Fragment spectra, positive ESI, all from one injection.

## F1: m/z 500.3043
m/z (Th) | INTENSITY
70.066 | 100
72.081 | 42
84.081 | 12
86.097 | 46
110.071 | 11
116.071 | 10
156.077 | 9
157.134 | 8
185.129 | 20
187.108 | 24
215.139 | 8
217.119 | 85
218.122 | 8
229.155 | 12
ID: Tentative composition C23H42N5O7+. tR 2.1 min.
Peak formulas, by exact mass: m/z 229.155 C11H21N2O3+; m/z 217.119 C9H17N2O4+; m/z 215.139 C10H19N2O3+; m/z 187.108 C8H15N2O3+; m/z 185.129 C9H17N2O2+; m/z 157.134 C8H17N2O+; m/z 156.077 C6H10N3O2+; m/z 116.071 C5H10NO2+; m/z 110.071 C5H8N3+; m/z 86.097 C5H12N+; m/z 84.081 C5H10N+; m/z 72.081 C4H10N+; m/z 70.066 C4H8N+

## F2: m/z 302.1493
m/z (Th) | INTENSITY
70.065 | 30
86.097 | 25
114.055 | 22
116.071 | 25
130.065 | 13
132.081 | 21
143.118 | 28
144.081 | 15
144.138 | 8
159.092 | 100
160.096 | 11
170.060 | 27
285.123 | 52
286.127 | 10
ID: Likely trp-pro, NC(Cc1c[nH]c2ccccc12)C(=O)N1CCCC1C(=O)O or a close isomer (C16H19N3O3, [M+H]+). tR 2.1 min.
Ranked candidates for C16H19N3O3 [M+H]+: 0.80 trp-pro, NC(Cc1c[nH]c2ccccc12)C(=O)N1CCCC1C(=O)O; 0.20 something else
Peak formulas, by exact mass: m/z 285.123 C16H17N2O3+ (loss of NH3); m/z 170.060 C11H8NO+; m/z 159.092 C10H11N2+; m/z 144.081 C10H10N+; m/z 143.118 C7H15N2O+; m/z 132.081 C9H10N+; m/z 130.065 C9H8N+; m/z 116.071 C5H10NO2+; m/z 114.055 C5H8NO2+; m/z 86.097 C5H12N+; m/z 70.065 C4H8N+

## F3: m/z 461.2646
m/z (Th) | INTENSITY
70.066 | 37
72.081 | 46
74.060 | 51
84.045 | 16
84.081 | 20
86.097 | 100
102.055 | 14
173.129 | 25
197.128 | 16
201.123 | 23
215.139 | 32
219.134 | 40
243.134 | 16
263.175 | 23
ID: Small ions: 102.055 C4H8NO2+, 86.097 C5H12N+, 84.081 C5H10N+, 84.045 C4H6NO+, 74.060 C3H8NO+, 72.081 C4H10N+, 70.066 C4H8N+. Ranked ion formulas (unconfirmed): C25H37N2O6+ 0.33. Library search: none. tR 2.1 min.

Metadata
Source: Mus musculus
Mass spectrometer: QExactive
Study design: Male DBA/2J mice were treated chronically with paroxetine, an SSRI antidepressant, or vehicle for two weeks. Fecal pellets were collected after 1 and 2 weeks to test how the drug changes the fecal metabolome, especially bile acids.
This injection: material: feces; strain: DBA/2J; time: 2 weeks
Project: Mouse Paroxetine administration
Accession: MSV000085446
